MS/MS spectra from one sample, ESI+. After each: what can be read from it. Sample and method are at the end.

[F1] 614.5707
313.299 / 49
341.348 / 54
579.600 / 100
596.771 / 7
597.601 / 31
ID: Tentative composition C37H76NO5+. A better scan would help confirm this. Much of the strong signal is not assigned to this ion. Elutes at 62.4 min.

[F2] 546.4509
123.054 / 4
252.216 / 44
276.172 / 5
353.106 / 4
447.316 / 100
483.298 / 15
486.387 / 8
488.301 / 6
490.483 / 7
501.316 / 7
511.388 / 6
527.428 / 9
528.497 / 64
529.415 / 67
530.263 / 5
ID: Tentative composition C34H60NO4+. A better scan would help confirm this. Much of the strong signal is not assigned to this ion. Elutes at 62.1 min.

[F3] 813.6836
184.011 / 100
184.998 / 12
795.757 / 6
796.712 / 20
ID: Tentative composition C47H94N2O6P+. Another ion of the same compound would help confirm this. Elutes at 63.1 min.

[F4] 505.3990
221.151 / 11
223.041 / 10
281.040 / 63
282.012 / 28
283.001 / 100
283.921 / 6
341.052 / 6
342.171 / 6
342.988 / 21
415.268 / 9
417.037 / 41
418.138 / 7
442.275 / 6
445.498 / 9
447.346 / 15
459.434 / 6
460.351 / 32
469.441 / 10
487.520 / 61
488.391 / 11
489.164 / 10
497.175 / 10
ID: Reads as siloxane background ion. A better scan would help confirm this. Estimated probability 0.93. Elutes at 61.8 min.

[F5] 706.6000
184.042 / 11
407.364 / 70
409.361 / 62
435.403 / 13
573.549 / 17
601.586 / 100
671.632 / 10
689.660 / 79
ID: The ion is C43H80NO6+. A better scan would help confirm this. Much of the strong signal is not assigned to this ion. Elutes at 62.8 min.

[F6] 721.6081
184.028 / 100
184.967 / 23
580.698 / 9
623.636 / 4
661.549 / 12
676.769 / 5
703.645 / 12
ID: Tentative composition C43H81N2O6+. Another ion of the same compound would help confirm this. Elutes at 62.7 min.

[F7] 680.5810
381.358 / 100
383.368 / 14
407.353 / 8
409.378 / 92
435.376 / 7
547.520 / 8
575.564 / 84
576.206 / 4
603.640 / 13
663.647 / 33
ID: The ion is C41H78NO6+. A better scan would help confirm this. Elutes at 62.5 min.

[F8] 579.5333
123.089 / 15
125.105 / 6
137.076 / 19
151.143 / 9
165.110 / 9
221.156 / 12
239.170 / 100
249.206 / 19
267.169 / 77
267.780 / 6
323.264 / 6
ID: The ion is C37H71O4+. A better scan would help confirm this. Elutes at 62.4 min.

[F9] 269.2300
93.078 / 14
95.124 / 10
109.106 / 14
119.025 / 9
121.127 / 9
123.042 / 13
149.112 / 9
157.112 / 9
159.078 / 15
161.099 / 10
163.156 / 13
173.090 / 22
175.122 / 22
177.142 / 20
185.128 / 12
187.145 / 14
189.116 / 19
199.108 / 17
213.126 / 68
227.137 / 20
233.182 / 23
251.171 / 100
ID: Small ions: 163.156 C6H19N4O+. Elutes at 63.7 min.

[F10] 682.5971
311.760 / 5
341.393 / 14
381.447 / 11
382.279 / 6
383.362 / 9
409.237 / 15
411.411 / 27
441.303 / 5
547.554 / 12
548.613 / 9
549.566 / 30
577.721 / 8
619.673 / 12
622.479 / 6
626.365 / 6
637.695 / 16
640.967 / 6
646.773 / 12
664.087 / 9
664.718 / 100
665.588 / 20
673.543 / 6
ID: Reads as siloxane background ion. A better scan would help confirm this. Estimated probability 0.89. Elutes at 62.1 min.

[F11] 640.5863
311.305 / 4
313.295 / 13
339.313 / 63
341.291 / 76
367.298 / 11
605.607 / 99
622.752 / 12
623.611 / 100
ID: Tentative composition C39H78NO5+. Much of the strong signal is not assigned to this ion. Elutes at 62.6 min.

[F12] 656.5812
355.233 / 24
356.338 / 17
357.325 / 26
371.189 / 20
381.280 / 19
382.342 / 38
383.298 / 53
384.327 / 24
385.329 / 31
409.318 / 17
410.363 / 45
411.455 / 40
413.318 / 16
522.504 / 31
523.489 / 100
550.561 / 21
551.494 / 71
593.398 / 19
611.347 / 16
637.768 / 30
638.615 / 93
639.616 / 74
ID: Tentative composition C39H78NO6+. Elutes at 61.9 min.

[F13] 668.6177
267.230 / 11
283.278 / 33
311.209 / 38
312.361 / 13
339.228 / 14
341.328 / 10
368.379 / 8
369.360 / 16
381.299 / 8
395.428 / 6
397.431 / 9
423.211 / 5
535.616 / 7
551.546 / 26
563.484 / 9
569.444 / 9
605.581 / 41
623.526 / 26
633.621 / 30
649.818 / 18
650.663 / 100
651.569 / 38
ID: Tentative composition C41H82NO5+. Much of the strong signal is not assigned to this ion. Elutes at 62.7 min.

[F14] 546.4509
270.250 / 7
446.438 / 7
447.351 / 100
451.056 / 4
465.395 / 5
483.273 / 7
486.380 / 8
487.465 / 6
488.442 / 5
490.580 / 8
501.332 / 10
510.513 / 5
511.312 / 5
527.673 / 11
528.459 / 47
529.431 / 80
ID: Tentative composition C34H60NO4+. Elutes at 63.7 min.

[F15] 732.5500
183.955 / 100
364.213 / 7 C20H30NO5+
365.251 / 8
366.224 / 5
392.274 / 7
393.291 / 10
394.272 / 6 C19H41NO5P+
591.596 / 69
676.212 / 18
714.646 / 10
ID: Tentative composition C40H79NO8P+. A better scan would help confirm this. Estimated probability 0.75. Elutes at 62.0 min.

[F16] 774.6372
184.037 / 100 C4H11NO5P+
390.270 / 6
633.640 / 89
650.634 / 7
731.559 / 18
756.723 / 13
ID: Tentative composition C44H89NO7P+. A better scan would help confirm this. Estimated probability 0.71. Elutes at 63.3 min.

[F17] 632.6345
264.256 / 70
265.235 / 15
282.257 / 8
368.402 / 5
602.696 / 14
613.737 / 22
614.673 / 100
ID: The ion is C42H82NO2+. A better scan would help confirm this. Much of the strong signal is not assigned to this ion. Elutes at 62.8 min.

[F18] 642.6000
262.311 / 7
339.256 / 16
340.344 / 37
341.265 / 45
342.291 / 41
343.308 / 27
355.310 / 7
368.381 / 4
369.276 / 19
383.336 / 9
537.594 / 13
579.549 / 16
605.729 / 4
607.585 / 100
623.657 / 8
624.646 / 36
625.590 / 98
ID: Tentative composition C39H80NO5+. A better scan would help confirm this. Much of the strong signal is not assigned to this ion. Elutes at 62.6 min.

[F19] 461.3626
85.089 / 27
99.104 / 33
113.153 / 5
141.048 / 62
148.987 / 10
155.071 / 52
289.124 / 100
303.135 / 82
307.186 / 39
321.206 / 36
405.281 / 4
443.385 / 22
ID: The ion is C29H49O4+. A better scan would help confirm this. Much of the strong signal is not assigned to this ion. Elutes at 62.8 min.

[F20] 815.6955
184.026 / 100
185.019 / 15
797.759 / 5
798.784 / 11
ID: Tentative composition C47H96N2O6P+. A better scan would help confirm this. Elutes at 63.2 min.

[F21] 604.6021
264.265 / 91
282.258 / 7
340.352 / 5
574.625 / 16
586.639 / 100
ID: Tentative composition C40H78NO2+. Much of the strong signal is not assigned to this ion. Elutes at 63.0 min.

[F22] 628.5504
355.322 / 100 C22H43O3+
355.959 / 6
383.320 / 32
523.520 / 61
551.565 / 30
ID: Tentative composition C37H74NO6+. Class: Glycerolipids. Estimated probability 0.81. Elutes at 61.9 min.

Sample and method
Organism or sample type: Mus musculus
Acquired on: LTQ Orbitrap Velos
Run details: method: lipidomics LC-MS/MS positive mode, LTQ Orbitrap Velos; material: lung; time: 1 days
Dataset: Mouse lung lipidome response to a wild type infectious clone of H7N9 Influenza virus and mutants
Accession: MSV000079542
